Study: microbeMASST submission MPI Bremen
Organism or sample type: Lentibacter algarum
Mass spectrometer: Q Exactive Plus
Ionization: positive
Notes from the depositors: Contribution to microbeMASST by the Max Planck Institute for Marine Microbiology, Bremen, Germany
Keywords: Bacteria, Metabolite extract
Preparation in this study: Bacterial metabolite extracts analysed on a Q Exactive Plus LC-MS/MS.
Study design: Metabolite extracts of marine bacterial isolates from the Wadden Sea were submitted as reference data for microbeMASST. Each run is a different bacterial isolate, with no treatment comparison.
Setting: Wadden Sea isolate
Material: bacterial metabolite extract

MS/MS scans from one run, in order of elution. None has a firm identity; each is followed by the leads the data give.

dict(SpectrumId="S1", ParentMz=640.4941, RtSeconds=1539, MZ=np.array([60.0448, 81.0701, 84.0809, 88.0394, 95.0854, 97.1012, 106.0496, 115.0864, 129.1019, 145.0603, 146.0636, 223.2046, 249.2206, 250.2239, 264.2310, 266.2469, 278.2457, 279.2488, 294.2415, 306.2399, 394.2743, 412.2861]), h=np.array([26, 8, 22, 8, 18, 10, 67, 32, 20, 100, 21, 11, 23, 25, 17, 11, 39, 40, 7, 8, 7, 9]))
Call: Tentatively CCCCCCCCCC=CC(CCCCCCCCC(=O)NCC(=O)NC(CO)C(=O)O)OC(=O)CCCCCCCCC or a related isomer (C36H66N2O7, [M+H]+). Class: Carboxylic acids and derivatives. What was isolated is the M+1 isotope of that ion.

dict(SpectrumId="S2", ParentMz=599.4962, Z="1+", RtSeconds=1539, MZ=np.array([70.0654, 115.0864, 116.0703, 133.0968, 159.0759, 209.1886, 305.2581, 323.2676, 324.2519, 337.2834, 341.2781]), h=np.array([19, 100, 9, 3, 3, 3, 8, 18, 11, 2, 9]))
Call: C34H67N2O6+; most likely C34H66N2O6 as [M+H]+. No structure assigned. Class: Carboxylic acids and derivatives.

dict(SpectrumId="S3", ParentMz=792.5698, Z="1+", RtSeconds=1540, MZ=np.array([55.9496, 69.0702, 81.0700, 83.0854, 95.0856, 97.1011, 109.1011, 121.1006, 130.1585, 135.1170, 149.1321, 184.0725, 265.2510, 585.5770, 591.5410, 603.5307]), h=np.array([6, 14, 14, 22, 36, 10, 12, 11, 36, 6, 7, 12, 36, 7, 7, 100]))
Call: The ion is C42H83NO10P+. Class: Glycerophospholipids.

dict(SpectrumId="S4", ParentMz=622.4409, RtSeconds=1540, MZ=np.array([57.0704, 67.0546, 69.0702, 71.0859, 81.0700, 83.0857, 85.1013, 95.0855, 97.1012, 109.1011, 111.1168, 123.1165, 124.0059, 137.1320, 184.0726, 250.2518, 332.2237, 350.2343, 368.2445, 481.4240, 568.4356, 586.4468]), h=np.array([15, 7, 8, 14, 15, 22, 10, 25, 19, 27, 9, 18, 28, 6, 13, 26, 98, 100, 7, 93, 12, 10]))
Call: The ion is C32H65NO8P+. Class: Glycerophospholipids.

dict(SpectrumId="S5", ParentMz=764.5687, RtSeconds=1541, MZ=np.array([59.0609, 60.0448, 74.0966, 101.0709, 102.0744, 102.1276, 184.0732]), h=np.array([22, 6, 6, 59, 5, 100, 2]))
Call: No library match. Formula: undetermined. By mass alone: 102.1276 C6H16N+, 101.0709 C4H9N2O+, 59.0609 C2H7N2+.

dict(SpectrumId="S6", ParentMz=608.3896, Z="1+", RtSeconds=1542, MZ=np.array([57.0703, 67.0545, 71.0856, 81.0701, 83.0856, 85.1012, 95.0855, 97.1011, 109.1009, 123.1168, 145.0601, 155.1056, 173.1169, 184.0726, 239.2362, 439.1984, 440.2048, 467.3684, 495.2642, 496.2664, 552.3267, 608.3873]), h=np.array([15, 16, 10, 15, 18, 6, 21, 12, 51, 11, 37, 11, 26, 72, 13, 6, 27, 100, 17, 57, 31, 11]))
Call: The ion is C30H59NO9P+. Class: Glycerophospholipids.

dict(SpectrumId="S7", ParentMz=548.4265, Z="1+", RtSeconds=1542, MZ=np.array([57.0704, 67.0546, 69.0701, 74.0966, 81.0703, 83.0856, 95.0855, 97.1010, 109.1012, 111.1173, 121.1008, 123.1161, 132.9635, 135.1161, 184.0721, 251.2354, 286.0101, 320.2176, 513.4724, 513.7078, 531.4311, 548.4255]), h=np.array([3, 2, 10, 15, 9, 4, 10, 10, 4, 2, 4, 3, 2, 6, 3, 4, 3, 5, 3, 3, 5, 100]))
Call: C31H59NNaO5+; most likely C31H59NO5 as [M+Na]+. No structure assigned. This ion alone may not settle the call.

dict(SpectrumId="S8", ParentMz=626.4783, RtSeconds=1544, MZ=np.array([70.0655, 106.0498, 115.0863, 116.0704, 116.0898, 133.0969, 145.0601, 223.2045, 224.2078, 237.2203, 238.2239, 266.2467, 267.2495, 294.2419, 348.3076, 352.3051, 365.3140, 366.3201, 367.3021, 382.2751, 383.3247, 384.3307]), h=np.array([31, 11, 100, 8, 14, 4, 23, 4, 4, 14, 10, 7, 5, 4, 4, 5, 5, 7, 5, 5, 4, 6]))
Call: Tentatively CCCC=CCCCCCCCC(=O)OC(CCCCCCCC)CCCCCCCC(=O)NCC(=O)NC(CO)C(=O)O or a related isomer (C35H64N2O7, [M+H]+). Class: Carboxylic acids and derivatives. What was isolated is the M+1 isotope of that ion.

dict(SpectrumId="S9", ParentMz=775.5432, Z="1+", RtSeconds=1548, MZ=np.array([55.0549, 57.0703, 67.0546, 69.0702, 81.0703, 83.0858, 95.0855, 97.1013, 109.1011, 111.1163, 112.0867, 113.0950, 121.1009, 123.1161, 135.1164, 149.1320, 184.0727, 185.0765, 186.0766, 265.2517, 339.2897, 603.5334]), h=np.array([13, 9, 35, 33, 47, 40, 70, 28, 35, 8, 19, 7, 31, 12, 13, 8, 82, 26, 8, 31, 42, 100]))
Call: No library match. Formula: undetermined. By mass alone: 95.0855 C7H11+, 83.0858 C6H11+, 81.0703 C6H9+.

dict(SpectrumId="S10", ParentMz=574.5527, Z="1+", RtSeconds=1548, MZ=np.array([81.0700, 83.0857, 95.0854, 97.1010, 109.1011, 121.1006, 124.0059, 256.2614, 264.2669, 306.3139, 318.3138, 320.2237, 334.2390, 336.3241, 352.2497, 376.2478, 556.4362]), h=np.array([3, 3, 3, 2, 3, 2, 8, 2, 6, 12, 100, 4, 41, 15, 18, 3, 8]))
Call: Tentatively the lipid Cer 38:2;O2 (C38H73NO3, [M+H-H2O]+).

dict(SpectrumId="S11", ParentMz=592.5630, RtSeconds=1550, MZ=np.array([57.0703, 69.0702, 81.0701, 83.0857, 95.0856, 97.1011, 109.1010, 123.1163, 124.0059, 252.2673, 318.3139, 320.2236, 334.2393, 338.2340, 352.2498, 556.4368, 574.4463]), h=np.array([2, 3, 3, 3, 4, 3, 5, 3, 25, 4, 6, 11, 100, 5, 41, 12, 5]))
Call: Main product ions: 318.3139 C22H40N+, 109.1010 C8H13+, 95.0856 C7H11+. Best ion formula, uncertain: C38H74NO3+. Much of the strong signal is not assigned to this ion.

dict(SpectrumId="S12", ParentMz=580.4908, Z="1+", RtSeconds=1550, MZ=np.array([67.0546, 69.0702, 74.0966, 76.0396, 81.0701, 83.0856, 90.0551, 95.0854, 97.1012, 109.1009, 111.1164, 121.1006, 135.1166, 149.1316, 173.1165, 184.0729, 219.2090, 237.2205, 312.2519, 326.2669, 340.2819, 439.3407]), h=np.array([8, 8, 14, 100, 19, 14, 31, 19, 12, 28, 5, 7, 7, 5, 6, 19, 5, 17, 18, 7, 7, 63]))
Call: Tentatively 2-[9-[(Z)-hexadec-9-enoyl]oxyheptadecanoylamino]acetic acid, CCCCCCC=CCCCCCCCC(=O)OC(CCCCCCCC)CCCCCCCC(=O)NCC(=O)O or a related isomer (C35H65NO5, [M+H]+). Class: Carboxylic acids and derivatives.
Structure candidates for C35H65NO5 [M+H]+, most likely first: 0.12 2-[9-[(Z)-hexadec-9-enoyl]oxyheptadecanoylamino]acetic acid, CCCCCCC=CCCCCCCCC(=O)OC(CCCCCCCC)CCCCCCCC(=O)NCC(=O)O; 0.07 2-[8-[(Z)-heptadec-9-enoyl]oxyhexadecanoylamino]acetic acid, CCCCCCCC=CCCCCCCCC(=O)OC(CCCCCCCC)CCCCCCC(=O)NCC(=O)O; 0.81 none of these

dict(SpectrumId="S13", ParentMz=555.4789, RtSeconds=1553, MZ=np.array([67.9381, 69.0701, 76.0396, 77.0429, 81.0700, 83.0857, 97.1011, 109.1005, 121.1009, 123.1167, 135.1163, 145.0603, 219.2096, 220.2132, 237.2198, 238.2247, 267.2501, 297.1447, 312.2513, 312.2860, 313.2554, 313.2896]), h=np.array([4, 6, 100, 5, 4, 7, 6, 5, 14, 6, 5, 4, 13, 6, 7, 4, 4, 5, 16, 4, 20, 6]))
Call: Tentatively CC(C)CCCCCCCCCCCC(=O)OC(CCCCCCCCCCC(C)C)CC(=O)NCC(=O)O or a related isomer (C33H63NO5, [M+H]+). Class: Carboxylic acids and derivatives. What was isolated is the M+1 isotope of that ion.

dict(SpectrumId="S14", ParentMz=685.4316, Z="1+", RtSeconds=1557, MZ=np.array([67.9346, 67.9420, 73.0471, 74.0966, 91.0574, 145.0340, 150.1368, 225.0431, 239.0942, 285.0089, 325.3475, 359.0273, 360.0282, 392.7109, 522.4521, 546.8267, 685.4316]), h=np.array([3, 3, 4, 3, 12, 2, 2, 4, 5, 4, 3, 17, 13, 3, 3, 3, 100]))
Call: The ion is C42H63NaO4P+. This ion alone may not settle the call.

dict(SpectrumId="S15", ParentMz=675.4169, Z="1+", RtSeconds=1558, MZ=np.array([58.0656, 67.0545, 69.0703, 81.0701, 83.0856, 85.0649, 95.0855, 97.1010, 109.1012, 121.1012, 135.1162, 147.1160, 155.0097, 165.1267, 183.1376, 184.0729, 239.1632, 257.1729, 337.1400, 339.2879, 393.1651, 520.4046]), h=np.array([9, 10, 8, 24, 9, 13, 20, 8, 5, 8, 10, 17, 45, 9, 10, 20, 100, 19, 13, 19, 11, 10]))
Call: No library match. Formula: undetermined. By mass alone: 147.1160 C11H15+, 95.0855 C7H11+, 81.0701 C6H9+.

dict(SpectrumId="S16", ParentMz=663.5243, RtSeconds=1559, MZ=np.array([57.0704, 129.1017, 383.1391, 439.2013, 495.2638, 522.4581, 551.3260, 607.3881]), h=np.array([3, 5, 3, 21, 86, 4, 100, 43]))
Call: The ion is C37H72N2NaO6+. This ion alone may not settle the call. Much of the strong signal is not assigned to this ion.

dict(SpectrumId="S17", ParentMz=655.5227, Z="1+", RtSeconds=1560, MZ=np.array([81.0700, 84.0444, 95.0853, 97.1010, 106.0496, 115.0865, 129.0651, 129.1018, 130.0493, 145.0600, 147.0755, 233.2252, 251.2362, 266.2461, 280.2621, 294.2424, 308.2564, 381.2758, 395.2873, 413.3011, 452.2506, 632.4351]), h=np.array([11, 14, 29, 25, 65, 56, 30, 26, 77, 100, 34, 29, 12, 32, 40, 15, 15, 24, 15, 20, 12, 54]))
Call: Tentatively CC(C)CCCCCCCCCCCC(=O)OC(CCCCCCCCCCCC(C)C)CC(=O)NCC(=O)NC(CO)C(=O)O or a related isomer (C37H70N2O7, [M+H]+). Class: Carboxylic acids and derivatives.
Structure candidates for C37H70N2O7 [M+H]+, most likely first: 0.32 CC(C)CCCCCCCCCCCC(=O)OC(CCCCCCCCCCCC(C)C)CC(=O)NCC(=O)NC(CO)C(=O)O; 0.68 none of these

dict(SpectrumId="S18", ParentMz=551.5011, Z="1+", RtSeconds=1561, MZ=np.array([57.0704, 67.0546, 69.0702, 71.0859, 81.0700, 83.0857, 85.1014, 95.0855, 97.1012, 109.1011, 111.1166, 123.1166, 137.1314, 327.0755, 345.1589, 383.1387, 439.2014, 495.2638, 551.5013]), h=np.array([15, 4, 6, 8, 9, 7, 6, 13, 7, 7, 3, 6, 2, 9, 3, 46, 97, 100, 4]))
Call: The ion is C35H67O4+. Much of the strong signal is not assigned to this ion.

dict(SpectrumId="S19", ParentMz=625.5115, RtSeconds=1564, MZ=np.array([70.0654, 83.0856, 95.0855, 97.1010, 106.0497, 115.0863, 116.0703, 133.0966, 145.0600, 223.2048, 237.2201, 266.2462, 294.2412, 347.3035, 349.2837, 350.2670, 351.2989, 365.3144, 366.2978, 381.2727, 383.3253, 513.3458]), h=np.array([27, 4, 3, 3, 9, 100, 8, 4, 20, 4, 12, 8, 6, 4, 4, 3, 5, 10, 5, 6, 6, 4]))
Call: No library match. Tentative formulas, best first: C36H69N2O6+ 0.42. By mass alone: 145.0600 C5H9N2O3+, 115.0863 C5H11N2O+, 70.0654 C4H8N+. Possible markers: 70.0654 (proline immonium).

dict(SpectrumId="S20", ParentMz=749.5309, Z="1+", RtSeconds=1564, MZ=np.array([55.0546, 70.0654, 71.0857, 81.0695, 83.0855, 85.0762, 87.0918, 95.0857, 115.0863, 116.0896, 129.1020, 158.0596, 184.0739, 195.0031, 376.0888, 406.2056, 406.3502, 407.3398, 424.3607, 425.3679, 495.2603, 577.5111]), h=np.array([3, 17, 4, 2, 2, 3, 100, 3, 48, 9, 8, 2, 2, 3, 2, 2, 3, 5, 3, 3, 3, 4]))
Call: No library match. Formula: undetermined. By mass alone: 115.0863 C5H11N2O+, 87.0918 C4H11N2+, 70.0654 C4H8N+. Possible markers: 70.0654 (proline immonium).

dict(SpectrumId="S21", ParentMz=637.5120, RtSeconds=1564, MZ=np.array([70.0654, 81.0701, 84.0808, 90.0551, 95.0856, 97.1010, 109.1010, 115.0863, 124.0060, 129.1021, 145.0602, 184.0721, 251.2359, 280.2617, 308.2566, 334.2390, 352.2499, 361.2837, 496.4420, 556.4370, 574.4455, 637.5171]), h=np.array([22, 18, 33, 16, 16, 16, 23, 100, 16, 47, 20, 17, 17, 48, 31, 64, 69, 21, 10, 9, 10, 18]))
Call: C37H69N2O6+; most likely C37H68N2O6 as [M+H]+. No structure assigned. This scan alone may not settle the call.

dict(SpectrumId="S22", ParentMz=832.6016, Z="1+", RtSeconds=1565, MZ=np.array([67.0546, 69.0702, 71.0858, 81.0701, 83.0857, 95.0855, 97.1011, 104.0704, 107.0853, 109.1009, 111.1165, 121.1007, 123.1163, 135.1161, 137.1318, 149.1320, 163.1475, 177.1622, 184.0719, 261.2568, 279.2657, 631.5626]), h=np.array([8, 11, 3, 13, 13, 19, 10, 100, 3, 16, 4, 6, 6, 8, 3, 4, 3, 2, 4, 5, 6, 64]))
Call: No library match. Formula: undetermined. By mass alone: 109.1009 C8H13+, 104.0704 C4H10NO2+, 95.0855 C7H11+.
